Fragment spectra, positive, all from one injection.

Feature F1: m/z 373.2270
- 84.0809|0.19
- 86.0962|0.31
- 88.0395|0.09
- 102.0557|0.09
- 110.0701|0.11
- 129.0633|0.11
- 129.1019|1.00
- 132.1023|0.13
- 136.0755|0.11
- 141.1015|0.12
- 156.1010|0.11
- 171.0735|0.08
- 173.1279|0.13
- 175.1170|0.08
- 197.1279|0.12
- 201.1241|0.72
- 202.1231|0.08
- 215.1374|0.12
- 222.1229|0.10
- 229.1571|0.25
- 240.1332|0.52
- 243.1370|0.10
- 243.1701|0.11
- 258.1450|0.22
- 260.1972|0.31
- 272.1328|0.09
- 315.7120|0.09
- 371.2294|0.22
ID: Low-mass fragments fit 173.1279 C8H17N2O2+, 136.0755 C8H10NO+, 129.1019 C6H13N2O+, 88.0395 C3H6NO2+, 86.0962 C5H12N+, 84.0809 C5H10N+. Commonly read as 86.0962 (leucine or isoleucine immonium), 84.0809 (lysine or pipecolate immonium), though other structures fit. No confident formula. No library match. Elutes at 3.0 min.

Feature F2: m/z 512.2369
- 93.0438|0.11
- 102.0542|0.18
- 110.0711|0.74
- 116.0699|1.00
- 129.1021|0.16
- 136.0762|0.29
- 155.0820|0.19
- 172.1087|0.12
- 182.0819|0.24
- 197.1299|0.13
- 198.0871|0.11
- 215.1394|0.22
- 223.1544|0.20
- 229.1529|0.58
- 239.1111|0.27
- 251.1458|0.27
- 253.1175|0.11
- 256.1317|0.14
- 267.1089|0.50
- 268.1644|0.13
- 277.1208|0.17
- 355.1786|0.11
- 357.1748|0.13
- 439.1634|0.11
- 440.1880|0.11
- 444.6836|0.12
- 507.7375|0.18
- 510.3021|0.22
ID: Low-mass fragments fit 129.1021 C6H13N2O+, 116.0699 C5H10NO2+, 110.0711 C5H8N3+, 102.0542 C4H8NO2+, 93.0438 C5H5N2+. Commonly read as 110.0711 (histidine immonium), though other structures fit. No confident formula. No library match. Elutes at 2.9 min.

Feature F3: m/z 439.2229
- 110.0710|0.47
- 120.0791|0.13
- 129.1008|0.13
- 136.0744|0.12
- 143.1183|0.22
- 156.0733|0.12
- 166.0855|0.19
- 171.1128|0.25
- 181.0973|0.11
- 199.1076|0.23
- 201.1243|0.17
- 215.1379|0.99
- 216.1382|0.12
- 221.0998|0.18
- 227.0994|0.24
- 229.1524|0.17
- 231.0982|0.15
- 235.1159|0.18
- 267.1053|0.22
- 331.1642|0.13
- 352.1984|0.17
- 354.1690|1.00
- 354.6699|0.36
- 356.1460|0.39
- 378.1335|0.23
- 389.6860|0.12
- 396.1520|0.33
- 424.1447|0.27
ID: Low-mass fragments fit 110.0710 C5H8N3+. Commonly read as 110.0710 (histidine immonium), though other structures fit. No confident formula. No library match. Elutes at 2.9 min.

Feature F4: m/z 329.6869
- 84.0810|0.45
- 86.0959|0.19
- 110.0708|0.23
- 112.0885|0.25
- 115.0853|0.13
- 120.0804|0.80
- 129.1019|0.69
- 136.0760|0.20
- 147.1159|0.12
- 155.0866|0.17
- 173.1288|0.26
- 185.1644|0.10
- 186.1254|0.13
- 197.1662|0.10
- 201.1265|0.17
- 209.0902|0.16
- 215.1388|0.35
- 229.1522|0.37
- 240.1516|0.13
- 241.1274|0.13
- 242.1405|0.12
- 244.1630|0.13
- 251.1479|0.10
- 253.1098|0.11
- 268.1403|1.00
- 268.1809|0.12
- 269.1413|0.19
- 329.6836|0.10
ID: Low-mass fragments fit 129.1019 C6H13N2O+, 120.0804 C8H10N+, 110.0708 C5H8N3+, 86.0959 C5H12N+, 84.0810 C5H10N+. Commonly read as 120.0804 (phenylalanine immonium), 110.0708 (histidine immonium), 86.0959 (leucine or isoleucine immonium), though other structures fit. No confident formula. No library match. Elutes at 3.0 min.

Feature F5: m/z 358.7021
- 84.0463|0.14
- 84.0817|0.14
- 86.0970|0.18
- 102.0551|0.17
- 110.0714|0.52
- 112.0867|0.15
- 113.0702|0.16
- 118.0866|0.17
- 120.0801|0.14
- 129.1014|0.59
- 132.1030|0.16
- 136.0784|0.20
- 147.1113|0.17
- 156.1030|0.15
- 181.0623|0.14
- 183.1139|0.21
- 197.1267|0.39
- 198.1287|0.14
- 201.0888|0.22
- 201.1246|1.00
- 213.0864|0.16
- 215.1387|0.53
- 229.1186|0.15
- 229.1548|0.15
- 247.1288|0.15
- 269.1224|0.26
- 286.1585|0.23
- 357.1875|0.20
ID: Low-mass fragments fit 120.0801 C8H10N+, 113.0702 C5H9N2O+, 112.0867 C5H10N3+, 102.0551 C4H8NO2+. No confident formula. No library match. Elutes at 3.0 min.

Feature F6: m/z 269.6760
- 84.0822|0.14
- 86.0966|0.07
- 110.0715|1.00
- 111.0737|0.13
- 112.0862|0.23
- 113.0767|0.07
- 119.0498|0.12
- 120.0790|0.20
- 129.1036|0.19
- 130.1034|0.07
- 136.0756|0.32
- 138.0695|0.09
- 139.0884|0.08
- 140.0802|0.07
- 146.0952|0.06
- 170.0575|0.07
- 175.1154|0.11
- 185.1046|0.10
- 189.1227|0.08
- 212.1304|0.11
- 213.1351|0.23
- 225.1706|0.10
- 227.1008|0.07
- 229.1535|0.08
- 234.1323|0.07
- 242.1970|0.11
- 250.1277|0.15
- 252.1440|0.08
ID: No confident formula. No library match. Elutes at 2.9 min.

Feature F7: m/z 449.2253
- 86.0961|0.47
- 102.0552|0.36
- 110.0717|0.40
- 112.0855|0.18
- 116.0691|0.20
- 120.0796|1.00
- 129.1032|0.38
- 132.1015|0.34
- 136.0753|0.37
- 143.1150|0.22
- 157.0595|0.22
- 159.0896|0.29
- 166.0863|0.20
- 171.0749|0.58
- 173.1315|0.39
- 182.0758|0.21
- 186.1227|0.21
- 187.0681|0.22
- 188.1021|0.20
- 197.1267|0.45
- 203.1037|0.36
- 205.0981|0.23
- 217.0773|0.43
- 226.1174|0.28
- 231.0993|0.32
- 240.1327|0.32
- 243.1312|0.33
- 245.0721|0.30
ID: Low-mass fragments fit 173.1315 C13H17+, 166.0863 C9H12NO2+, 136.0753 C8H10NO+, 132.1015 C6H14NO2+, 102.0552 C4H8NO2+, 86.0961 C5H12N+. Commonly read as 136.0753 (tyrosine immonium), 86.0961 (leucine or isoleucine immonium), though other structures fit. No confident formula. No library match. Elutes at 2.9 min.

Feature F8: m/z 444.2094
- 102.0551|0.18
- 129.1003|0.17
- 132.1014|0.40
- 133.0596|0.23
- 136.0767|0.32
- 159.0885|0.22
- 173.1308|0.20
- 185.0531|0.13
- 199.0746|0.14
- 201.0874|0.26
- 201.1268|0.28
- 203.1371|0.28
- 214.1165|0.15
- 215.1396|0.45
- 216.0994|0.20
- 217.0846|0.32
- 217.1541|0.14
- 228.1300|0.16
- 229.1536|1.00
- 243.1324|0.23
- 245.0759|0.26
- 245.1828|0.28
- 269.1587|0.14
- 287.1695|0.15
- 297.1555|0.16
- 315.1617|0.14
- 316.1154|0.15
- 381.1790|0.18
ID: Low-mass fragments fit 132.1014 C6H14NO2+, 102.0551 C4H8NO2+. No confident formula. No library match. Elutes at 2.9 min.

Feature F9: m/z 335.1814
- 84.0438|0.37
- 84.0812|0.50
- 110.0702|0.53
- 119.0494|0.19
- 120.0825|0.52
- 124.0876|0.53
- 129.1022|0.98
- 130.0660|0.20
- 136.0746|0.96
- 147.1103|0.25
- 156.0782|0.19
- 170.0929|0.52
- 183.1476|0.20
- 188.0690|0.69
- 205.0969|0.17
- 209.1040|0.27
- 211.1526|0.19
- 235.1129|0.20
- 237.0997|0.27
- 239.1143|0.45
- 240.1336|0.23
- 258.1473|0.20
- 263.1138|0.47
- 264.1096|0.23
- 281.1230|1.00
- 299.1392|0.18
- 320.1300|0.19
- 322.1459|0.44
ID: Low-mass fragments fit 129.1022 C6H13N2O+, 110.0702 C5H8N3+, 84.0812 C5H10N+, 84.0438 C4H6NO+. Commonly read as 110.0702 (histidine immonium), 84.0812 (lysine or pipecolate immonium), 84.0438 (glutamate or glutamine fragment), though other structures fit. No confident formula. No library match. Elutes at 2.9 min.

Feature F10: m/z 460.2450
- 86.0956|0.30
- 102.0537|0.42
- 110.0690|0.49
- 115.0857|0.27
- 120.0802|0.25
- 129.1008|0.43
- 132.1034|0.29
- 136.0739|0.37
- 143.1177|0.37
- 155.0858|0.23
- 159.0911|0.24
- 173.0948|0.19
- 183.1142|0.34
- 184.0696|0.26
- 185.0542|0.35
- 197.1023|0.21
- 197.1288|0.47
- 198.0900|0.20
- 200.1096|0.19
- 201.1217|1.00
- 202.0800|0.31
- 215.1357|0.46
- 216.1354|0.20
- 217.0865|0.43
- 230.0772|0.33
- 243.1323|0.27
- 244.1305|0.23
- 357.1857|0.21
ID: Low-mass fragments fit 159.0911 C10H11N2+, 143.1177 C7H15N2O+, 120.0802 C8H10N+, 115.0857 C5H11N2O+, 86.0956 C5H12N+. Commonly read as 159.0911 (tryptophan immonium), 120.0802 (phenylalanine immonium), 86.0956 (leucine or isoleucine immonium), though other structures fit. No confident formula. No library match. Elutes at 2.9 min.

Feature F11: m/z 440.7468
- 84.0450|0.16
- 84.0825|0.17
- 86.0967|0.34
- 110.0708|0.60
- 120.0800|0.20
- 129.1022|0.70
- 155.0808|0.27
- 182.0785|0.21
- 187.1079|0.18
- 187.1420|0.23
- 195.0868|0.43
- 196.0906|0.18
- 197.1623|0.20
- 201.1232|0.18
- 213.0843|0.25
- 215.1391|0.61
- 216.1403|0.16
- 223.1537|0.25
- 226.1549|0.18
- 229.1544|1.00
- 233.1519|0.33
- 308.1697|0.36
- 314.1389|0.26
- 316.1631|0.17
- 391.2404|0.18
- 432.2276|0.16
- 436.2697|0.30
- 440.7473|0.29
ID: Low-mass fragments fit 155.0808 C7H11N2O2+, 129.1022 C6H13N2O+, 120.0800 C8H10N+, 110.0708 C5H8N3+, 86.0967 C5H12N+. Commonly read as 120.0800 (phenylalanine immonium), 110.0708 (histidine immonium), 86.0967 (leucine or isoleucine immonium), though other structures fit. No confident formula. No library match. Elutes at 3.0 min.

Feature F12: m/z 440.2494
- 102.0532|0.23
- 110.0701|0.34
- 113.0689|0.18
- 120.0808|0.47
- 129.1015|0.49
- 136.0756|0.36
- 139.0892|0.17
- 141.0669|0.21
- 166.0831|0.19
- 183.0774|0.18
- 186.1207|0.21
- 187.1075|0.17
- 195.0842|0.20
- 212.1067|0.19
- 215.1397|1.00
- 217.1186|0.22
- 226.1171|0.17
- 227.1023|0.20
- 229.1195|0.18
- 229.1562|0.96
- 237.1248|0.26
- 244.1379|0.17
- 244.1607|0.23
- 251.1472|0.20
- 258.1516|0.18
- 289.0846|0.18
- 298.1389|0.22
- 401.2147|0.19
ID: Low-mass fragments fit 136.0756 C8H10NO+, 120.0808 C8H10N+. Commonly read as 136.0756 (tyrosine immonium), 120.0808 (phenylalanine immonium), though other structures fit. No confident formula. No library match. Elutes at 2.9 min.

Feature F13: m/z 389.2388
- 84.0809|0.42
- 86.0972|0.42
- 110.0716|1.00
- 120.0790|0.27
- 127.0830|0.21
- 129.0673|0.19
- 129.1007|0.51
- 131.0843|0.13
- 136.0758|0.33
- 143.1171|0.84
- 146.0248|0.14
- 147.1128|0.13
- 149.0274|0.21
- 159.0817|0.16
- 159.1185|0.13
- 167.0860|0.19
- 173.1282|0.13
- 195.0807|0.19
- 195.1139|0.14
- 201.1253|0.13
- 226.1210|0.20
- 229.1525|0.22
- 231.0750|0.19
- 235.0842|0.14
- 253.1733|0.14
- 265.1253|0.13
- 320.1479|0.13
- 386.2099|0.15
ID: Low-mass fragments fit 173.1282 C8H17N2O2+, 147.1128 C6H15N2O2+, 136.0758 C8H10NO+, 84.0809 C5H10N+. Commonly read as 136.0758 (tyrosine immonium), 84.0809 (lysine or pipecolate immonium), though other structures fit. No confident formula. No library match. Elutes at 2.9 min.

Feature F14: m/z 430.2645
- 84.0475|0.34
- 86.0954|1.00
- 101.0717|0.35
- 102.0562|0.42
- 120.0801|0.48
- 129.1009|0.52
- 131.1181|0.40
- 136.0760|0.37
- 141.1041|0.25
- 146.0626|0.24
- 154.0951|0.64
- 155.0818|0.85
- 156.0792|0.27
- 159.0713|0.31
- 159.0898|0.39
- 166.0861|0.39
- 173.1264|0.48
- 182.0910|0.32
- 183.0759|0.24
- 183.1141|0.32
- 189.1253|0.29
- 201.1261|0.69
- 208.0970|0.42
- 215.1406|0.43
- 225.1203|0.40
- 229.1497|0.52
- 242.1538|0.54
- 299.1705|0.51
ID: Ion C19H36N5O6+, likely [M+H]+ of C19H35N5O6; structure open. This scan alone may not settle the call. Estimated probability 0.91. Elutes at 3.0 min.
Structure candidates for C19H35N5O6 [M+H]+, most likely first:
  CC(C)CC(N)C(=O)NC(CCC(N)=O)C(=O)NC(C)C(=O)NC(C(=O)O)C(C)C, p=0.21
  CCC(C)C(N)C(=O)NC(CCC(N)=O)C(=O)NC(C)C(=O)NC(C(=O)O)C(C)C (in silico), p=0.13
  other, p=0.66
Assigned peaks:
  86.0954 = C5H12N+
  120.0801 = C8H10N+
  131.1181 = C6H15N2O+
  136.0760 = C8H10NO+
  155.0818 = C7H11N2O2+
  166.0861 = C9H12NO2+
  182.0910 = C8H12N3O2+
  183.0759 = C8H11N2O3+
  189.1253 = C11H15N3+•
  201.1261 = C14H17O+
  208.0970 = C11H14NO3+
  215.1406 = C13H17N3+•
  242.1538 = C16H20NO+
  299.1705 = C13H23N4O4+

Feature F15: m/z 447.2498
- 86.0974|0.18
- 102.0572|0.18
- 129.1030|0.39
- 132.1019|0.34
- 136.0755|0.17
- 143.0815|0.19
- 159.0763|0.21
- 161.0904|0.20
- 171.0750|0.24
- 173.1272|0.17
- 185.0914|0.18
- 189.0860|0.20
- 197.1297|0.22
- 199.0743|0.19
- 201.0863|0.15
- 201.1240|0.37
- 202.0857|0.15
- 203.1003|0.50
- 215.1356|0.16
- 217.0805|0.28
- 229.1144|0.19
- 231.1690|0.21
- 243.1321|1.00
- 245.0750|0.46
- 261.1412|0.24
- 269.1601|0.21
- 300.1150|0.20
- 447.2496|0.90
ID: Low-mass fragments fit 159.0763 C6H11N2O3+, 143.0815 C6H11N2O2+, 136.0755 C8H10NO+, 132.1019 C6H14NO2+. Commonly read as 136.0755 (tyrosine immonium), though other structures fit. No confident formula. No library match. Elutes at 2.9 min.

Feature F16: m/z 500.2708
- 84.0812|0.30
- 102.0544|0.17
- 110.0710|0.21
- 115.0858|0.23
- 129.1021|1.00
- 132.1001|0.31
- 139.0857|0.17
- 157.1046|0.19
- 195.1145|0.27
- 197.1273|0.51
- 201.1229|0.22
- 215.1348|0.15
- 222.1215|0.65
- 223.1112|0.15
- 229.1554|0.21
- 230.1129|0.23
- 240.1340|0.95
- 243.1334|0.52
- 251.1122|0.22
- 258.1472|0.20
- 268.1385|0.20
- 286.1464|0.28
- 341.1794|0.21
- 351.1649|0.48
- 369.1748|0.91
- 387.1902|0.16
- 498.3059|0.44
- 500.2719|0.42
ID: Tentative composition C22H38N5O8+. This scan alone may not settle the call. Estimated probability 0.73. Elutes at 2.9 min.
Assigned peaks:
  84.0812 = C5H10N+
  102.0544 = C4H8NO2+
  110.0710 = C5H8N3+
  115.0858 = C5H11N2O+
  129.1021 = C6H13N2O+
  139.0857 = C7H11N2O+
  197.1273 = C10H17N2O2+
  201.1229 = C9H17N2O3+
  223.1112 = C16H15O+
  230.1129 = C9H16N3O4+
  240.1340 = C11H18N3O3+
  243.1334 = C11H19N2O4+
  258.1472 = C16H20NO2+
  341.1794 = C15H25N4O5+
  351.1649 = C16H23N4O5+
  369.1748 = C16H25N4O6+
  387.1902 = C21H27N2O5+
  500.2719 = C22H38N5O8+ precursor

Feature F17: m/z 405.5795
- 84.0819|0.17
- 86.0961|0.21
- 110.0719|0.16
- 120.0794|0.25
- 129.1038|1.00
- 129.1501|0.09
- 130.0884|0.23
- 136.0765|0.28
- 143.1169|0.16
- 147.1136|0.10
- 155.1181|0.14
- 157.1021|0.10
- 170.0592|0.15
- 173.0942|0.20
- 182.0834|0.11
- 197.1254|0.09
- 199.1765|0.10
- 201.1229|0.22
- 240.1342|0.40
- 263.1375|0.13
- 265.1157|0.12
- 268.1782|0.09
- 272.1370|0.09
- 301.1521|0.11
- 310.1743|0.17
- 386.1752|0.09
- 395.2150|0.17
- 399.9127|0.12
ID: Low-mass fragments fit 155.1181 C8H15N2O+, 86.0961 C5H12N+. Commonly read as 86.0961 (leucine or isoleucine immonium), though other structures fit. No confident formula. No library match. Elutes at 3.0 min.

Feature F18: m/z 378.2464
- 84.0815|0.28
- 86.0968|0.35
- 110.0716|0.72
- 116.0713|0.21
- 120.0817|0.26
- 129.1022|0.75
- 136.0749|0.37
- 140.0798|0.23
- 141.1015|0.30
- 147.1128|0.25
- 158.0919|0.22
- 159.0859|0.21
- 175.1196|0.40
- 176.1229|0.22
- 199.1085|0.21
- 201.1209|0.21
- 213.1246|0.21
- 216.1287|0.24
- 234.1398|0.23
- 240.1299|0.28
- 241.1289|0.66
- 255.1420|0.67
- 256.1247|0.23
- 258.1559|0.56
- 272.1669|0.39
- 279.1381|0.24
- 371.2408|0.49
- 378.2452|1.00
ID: Low-mass fragments fit 158.0919 C6H12N3O2+, 129.1022 C6H13N2O+, 86.0968 C5H12N+. Commonly read as 86.0968 (leucine or isoleucine immonium), though other structures fit. No confident formula. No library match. Elutes at 2.9 min.

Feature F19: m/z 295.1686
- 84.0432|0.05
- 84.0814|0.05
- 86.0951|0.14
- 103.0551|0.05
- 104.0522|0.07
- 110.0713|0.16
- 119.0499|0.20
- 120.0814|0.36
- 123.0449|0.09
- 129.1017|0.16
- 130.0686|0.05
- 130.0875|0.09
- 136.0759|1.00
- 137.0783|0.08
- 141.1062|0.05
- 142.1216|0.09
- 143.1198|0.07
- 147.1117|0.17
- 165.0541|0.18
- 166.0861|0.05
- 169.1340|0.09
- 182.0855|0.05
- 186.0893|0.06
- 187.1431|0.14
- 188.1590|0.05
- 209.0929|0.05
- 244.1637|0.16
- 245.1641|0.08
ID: Low-mass fragments fit 147.1117 C6H15N2O2+, 129.1017 C6H13N2O+. No confident formula. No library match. Elutes at 2.9 min.

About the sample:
Sample origin: Homo sapiens
MS platform: maXis
Method: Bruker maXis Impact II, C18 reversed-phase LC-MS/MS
Extract: ethyl acetate and methanol
Material: sputum
Clinical group: cystic fibrosis
Data set: Longitudinal CF Sputum Samples
